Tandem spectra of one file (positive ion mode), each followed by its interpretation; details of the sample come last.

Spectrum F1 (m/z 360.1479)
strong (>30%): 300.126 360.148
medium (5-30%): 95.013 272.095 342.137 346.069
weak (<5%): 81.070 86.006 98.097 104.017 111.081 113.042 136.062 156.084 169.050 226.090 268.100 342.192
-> Tentative formulas, best first: C16H26NO6S+ 0.87. If right, neutral C16H25NO6S, [M+H]+. Mass differences fit H2O to 342.137, C2H4O2 to 300.126. Low-mass fragments fit 111.081 C7H11O+, 98.097 C6H12N+, 95.013 C5H3O2+, 81.070 C6H9+. Observed at 9.0 min.

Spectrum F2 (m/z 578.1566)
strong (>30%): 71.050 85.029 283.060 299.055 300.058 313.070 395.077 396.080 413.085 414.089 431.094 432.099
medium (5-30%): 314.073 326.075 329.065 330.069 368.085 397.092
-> Mass differences fit C6H10O4 to 432.099. Low-mass fragments fit 85.029 C4H5O2+, 71.050 C4H7O+. Observed at 9.0 min.

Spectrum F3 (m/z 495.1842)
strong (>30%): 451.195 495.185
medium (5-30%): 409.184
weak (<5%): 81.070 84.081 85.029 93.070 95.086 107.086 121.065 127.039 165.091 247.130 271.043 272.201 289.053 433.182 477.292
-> Assigned ions: 451.195 C21H32NaO9+, 433.182 C21H30NaO8+, 409.184 C19H30NaO8+, 289.053 C9H14NaO9+, 271.043 C9H12NaO8+, 247.130 C13H20NaO3+. Likely formula C22H32O11 ([M+Na]+, ion C22H32NaO11+). (p = 0.80). Observed at 9.1 min.

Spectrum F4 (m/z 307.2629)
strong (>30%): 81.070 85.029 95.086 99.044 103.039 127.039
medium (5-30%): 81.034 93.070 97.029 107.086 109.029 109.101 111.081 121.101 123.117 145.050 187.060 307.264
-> Low-mass fragments fit 103.039 C4H7O3+, 99.044 C5H7O2+, 95.086 C7H11+, 85.029 C4H5O2+, 81.070 C6H9+. Observed at 9.1 min.

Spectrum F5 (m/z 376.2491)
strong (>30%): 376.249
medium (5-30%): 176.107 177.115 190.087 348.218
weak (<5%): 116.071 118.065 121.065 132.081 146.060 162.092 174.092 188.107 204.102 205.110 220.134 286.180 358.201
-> Likely formula C22H33NO4 ([M+H]+, ion C22H34NO4+). This scan alone may not settle the call. (p = 0.74). Observed at 9.1 min.

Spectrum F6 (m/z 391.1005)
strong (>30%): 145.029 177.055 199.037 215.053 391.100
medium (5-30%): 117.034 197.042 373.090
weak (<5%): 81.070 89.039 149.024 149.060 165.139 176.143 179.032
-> Assigned ions: 373.090 C17H18NaO8+, 215.053 C7H12NaO6+, 199.037 C10H8NaO3+, 197.042 C7H10NaO5+, 177.055 C10H9O3+, 145.029 C9H5O2+. [M+Na]+ of C17H20O9, probably 3-O-Feruloylquinic acid, COc1cc(C=CC(=O)OC2CC(O)(C(=O)O)CC(O)C2O)ccc1O. Likely class: Organooxygen compounds. (p = 0.71). Observed at 9.1 min.
Chance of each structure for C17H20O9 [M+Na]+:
- 0.71 3-O-Feruloylquinic acid, COc1cc(C=CC(=O)OC2CC(O)(C(=O)O)CC(O)C2O)ccc1O
- 0.09 4-Feruloylquinic acid, COc1cc(C=CC(=O)OC2C(O)CC(O)(C(=O)O)CC2O)ccc1O
- 0.20 other

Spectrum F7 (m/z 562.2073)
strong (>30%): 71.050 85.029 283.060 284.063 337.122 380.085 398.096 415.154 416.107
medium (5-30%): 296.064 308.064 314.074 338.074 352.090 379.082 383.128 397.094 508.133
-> Low-mass fragments fit 85.029 C4H5O2+, 71.050 C4H7O+. Observed at 9.1 min.

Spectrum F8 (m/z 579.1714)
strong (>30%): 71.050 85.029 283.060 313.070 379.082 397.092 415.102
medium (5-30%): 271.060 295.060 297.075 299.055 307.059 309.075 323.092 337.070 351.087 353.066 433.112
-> Tentatively isovitexin 2''-O-rhamnoside, CC1OC(OC2C(c3c(O)cc4oc(-c5ccc(O)cc5)cc(=O)c4c3O)OC(CO)C(O)C2O)C(O)C(O)C1O or a related isomer (C27H30O14, [M+H]+). (p = 0.68). Observed at 9.1 min.

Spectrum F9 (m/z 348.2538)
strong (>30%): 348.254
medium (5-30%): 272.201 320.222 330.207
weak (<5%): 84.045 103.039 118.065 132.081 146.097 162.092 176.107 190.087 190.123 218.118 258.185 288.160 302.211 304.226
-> Tentative composition C21H34NO3+. (p = 0.76). Observed at 9.1 min.

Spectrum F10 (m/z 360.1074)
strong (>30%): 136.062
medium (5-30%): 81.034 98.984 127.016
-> Tentatively CCOP(=O)(O)OCC1OC(n2cnc3c(N)ncnc32)CC1O or a related isomer (C12H18N5O6P, [M+H]+). Likely class: Purine nucleotides. (p = 0.51). Observed at 9.2 min.
Chance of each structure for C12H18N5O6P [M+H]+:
- 0.23 CCOP(=O)(O)OCC1OC(n2cnc3c(N)ncnc32)CC1O
- 0.15 CCOP(=O)(O)OC1CC(n2cnc3c(N)ncnc32)OC1CO
- 0.62 other

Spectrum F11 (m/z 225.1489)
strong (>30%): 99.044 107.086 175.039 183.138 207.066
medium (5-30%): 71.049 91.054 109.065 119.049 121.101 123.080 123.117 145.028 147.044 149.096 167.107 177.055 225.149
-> Likely formula C13H20O3 ([M+H]+, ion C13H21O3+). (p = 0.81). Observed at 9.2 min.

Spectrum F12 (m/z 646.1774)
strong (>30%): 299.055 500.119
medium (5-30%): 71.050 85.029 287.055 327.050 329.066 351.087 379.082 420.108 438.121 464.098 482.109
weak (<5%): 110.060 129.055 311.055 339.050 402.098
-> Likely formula C30H31NO15 ([M+H]+, ion C30H32NO15+). (p = 0.78). Observed at 9.2 min.

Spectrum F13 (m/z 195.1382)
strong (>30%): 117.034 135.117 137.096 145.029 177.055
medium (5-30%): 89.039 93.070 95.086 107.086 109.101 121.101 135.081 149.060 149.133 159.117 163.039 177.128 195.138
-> Fragment formulas: 137.096 C9H13O+, 135.117 C10H15+. Composition C12H19O2+; not identified further. Much of the strong signal is not assigned to this ion. Observed at 9.2 min.

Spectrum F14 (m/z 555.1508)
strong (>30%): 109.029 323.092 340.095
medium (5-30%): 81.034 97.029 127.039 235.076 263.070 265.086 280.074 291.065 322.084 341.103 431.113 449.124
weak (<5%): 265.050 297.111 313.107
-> Tentative formulas, best first: C28H27O12+ 0.76. If right, neutral C28H26O12, [M+H]+. Low-mass fragments fit 127.039 C6H7O3+, 109.029 C6H5O2+, 97.029 C5H5O2+, 81.034 C5H5O+. Observed at 9.2 min.

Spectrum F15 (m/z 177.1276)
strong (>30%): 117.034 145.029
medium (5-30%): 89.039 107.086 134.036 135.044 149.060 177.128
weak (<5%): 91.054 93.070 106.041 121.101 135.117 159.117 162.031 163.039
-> Composition C12H17O+; not identified further. Another ion of the same compound would help confirm this. Much of the strong signal is not assigned to this ion. Observed at 9.2 min.

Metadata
Source given for the study: Solanum lycopersicum
Instrument: Q Exactive
Study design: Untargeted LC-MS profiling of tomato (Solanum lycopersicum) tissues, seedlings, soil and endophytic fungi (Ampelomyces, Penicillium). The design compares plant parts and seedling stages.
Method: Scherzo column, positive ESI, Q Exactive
Extract: methanol-water (1:1)
Material: soil
Title: Tomato Endophyte Positive Mode
Keywords: Tomato, Endophyte
